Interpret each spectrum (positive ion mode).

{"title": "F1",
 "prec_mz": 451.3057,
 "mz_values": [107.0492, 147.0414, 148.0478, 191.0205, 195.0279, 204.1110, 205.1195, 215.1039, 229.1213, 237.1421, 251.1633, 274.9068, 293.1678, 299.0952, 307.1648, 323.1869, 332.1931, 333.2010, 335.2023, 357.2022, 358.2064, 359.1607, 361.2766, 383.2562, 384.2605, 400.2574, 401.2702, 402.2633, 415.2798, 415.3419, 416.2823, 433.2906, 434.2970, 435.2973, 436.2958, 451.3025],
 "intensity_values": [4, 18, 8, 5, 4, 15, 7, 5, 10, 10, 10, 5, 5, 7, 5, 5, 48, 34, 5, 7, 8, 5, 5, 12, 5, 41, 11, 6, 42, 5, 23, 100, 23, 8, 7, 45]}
Likely formula C24H44O6 ([M+Na]+, ion C24H44NaO6+). Confidence 0.75. Retention time: 7.1 min.
Fragment ions: 107.0492 = C7H7O+; 147.0414 = C7H8NaO2+; 205.1195 = C11H18NaO2+; 333.2010 = C18H30NaO4+ loss of C6H14O2; 361.2766 = C23H37O3+ loss of CH7NaO3; 433.2906 = C24H42NaO5+ loss of H2O; 451.3025 = C24H44NaO6+ (precursor)

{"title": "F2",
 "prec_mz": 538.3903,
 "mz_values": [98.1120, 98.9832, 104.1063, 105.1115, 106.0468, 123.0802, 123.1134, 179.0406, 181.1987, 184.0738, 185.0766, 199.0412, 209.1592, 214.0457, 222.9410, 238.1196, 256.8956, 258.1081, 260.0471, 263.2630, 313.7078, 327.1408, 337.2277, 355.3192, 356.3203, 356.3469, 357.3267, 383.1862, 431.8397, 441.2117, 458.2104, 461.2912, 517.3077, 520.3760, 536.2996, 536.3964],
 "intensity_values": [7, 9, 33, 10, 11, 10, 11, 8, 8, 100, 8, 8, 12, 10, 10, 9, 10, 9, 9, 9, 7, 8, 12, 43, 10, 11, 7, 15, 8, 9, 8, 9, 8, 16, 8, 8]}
A weak lead: LPC 19:0, C27H56NO7P, [M+H]+. Confidence 0.57. Retention time: 7.1 min.
Fragment ions: 98.9832 = H4O4P+; 104.1063 = C5H14NO+; 123.0802 = C8H11O+; 214.0457 = C5H13NO6P+; 238.1196 = C9H21NO4P+; 258.1081 = C8H21NO6P+; 355.3192 = C22H43O3+ loss of C5H14NO4P; 520.3760 = C27H55NO6P+ loss of H2O

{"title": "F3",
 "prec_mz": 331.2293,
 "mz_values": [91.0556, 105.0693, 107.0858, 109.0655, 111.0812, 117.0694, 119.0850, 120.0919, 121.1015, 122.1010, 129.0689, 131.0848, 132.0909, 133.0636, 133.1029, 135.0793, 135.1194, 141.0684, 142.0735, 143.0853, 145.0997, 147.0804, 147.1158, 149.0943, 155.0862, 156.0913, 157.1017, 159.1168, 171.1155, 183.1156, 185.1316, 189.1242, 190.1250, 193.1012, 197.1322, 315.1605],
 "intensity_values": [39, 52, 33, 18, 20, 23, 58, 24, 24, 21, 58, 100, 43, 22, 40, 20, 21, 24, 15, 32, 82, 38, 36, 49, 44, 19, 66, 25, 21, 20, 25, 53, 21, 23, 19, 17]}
Best ion formula, uncertain: C21H31O3+. Confidence 0.79. Retention time: 7.2 min.
Fragment ions: 91.0556 = C7H7+; 105.0693 = C8H9+; 107.0858 = C8H11+; 109.0655 = C7H9O+; 111.0812 = C7H11O+; 117.0694 = C9H9+; 119.0850 = C9H11+; 121.1015 = C9H13+; 129.0689 = C10H9+; 131.0848 = C10H11+; 133.0636 = C9H9O+ loss of C12H22O2; 133.1029 = C10H13+ loss of C11H18O3; 135.0793 = C9H11O+ loss of C12H20O2; 141.0684 = C11H9+ loss of C10H22O3; 143.0853 = C11H11+ loss of C10H20O3; 145.0997 = C11H13+ loss of C10H18O3; 147.0804 = C10H11O+ loss of C11H20O2; 147.1158 = C11H15+ loss of C10H16O3; 149.0943 = C10H13O+ loss of C11H18O2; 155.0862 = C12H11+ loss of C9H20O3; 157.1017 = C12H13+ loss of C9H18O3; 159.1168 = C12H15+ loss of C9H16O3; 171.1155 = C13H15+ loss of C8H16O3; 183.1156 = C14H15+ loss of C7H16O3; 185.1316 = C14H17+ loss of C7H14O3; 197.1322 = C15H17+ loss of C6H14O3

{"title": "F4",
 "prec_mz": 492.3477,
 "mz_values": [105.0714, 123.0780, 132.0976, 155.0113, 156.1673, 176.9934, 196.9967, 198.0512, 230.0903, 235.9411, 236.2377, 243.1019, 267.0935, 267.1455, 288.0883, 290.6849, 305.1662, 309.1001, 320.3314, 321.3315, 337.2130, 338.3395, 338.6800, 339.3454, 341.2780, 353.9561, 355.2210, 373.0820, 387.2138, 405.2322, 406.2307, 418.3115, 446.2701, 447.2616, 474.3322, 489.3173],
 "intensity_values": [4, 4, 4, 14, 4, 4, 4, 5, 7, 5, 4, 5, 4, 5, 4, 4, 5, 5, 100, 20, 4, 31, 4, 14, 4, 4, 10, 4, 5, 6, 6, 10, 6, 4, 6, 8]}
Probably LPE O-20:2, C25H50NO6P, as [M+H]+. Confidence 0.74. Retention time: 7.0 min.
Fragment ions: 198.0512 = C5H13NO5P+; 236.2377 = C16H30N+; 320.3314 = C22H42N+ loss of C3H9O6P; 337.2130 = C16H34O5P+ loss of C9H17NO; 338.3395 = C22H44NO+ loss of C3H7O5P; 355.2210 = C16H36O6P+ loss of C9H15N; 406.2307 = C19H37NO6P+ loss of C6H14; 474.3322 = C25H49NO5P+ loss of H2O

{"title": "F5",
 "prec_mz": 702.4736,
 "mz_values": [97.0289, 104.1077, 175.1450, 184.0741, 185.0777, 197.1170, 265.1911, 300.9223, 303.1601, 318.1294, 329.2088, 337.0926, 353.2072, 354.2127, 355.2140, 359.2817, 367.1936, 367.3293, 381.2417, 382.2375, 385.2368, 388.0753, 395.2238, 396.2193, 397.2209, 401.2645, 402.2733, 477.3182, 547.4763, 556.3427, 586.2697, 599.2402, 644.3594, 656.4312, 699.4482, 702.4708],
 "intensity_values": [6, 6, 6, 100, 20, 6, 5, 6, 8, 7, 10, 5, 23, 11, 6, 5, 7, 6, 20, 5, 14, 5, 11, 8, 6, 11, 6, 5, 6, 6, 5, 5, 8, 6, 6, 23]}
Best ion formula, uncertain: C37H69NO9P+. Confidence 0.57. Retention time: 7.4 min.
Fragment ions: 97.0289 = C5H5O2+; 104.1077 = C5H14NO+; 197.1170 = C11H17O3+; 265.1911 = C13H30O3P+; 401.2645 = C18H42O7P+; 402.2733 = C21H41NO4P+; 477.3182 = C28H45O6+; 547.4763 = C35H63O4+ loss of C2H6NO5P; 656.4312 = C35H63NO8P+ loss of C2H6O; 702.4708 = C37H69NO9P+ (precursor)

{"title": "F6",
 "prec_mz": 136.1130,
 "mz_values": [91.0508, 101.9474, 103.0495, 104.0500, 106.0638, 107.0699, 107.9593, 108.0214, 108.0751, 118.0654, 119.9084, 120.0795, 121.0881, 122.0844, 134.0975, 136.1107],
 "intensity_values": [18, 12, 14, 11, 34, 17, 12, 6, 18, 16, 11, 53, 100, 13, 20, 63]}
Best ion formula, uncertain: C9H14N+. A better scan would help confirm this. Confidence 0.84. Retention time: 7.3 min.
Fragment ions: 106.0638 = C7H8N+ loss of C2H6; 120.0795 = C8H10N+ loss of CH4; 136.1107 = C9H14N+ (precursor)

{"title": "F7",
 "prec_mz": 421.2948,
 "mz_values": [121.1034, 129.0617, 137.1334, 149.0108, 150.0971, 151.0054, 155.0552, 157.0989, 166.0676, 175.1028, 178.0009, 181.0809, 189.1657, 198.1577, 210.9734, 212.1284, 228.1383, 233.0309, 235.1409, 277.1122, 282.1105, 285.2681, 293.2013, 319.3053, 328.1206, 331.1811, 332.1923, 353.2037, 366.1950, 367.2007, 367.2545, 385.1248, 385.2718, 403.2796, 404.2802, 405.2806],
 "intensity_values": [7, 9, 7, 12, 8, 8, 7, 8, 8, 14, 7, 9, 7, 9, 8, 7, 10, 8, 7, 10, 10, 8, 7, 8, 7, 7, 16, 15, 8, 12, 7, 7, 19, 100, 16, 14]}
Best ion formula, uncertain: C25H41O5+. A better scan would help confirm this. Confidence 0.79. Retention time: 7.3 min.
Fragment ions: 137.1334 = C10H17+; 189.1657 = C14H21+; 385.2718 = C25H37O3+ loss of 2 H2O; 403.2796 = C25H39O4+ loss of H2O

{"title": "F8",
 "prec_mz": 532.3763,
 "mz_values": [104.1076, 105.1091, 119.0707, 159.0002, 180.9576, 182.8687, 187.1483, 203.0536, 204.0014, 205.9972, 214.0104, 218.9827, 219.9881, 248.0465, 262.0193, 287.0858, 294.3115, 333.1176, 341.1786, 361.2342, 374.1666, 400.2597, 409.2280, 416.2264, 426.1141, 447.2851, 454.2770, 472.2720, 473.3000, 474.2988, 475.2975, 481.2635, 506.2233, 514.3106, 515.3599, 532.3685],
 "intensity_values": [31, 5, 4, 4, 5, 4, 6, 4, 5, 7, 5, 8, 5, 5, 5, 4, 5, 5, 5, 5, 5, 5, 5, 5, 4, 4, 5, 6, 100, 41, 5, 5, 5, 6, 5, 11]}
A weak lead: LPC O-18:0, C26H56NO6P, [M+Na]+. Confidence 0.57. Retention time: 7.0 min.
Fragment ions: 104.1076 = C5H14NO+; 119.0707 = C5H11O3+; 187.1483 = C14H19+; 400.2597 = C19H40NNaO4P+ loss of C7H16O2; 447.2851 = C21H45NaO6P+ loss of C5H11N; 473.3000 = C23H47NaO6P+ loss of C3H9N; 474.2988 = C22H46NNaO6P+ loss of C4H10; 532.3685 = C26H56NNaO6P+ (precursor)

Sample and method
Sample origin: Acropora yongei
Mass spectrometer: maXis
Material: coral tissue extract
Method: C18 UPLC, positive ESI, maXis Q-TOF
Extract: 70% methanol
Dataset: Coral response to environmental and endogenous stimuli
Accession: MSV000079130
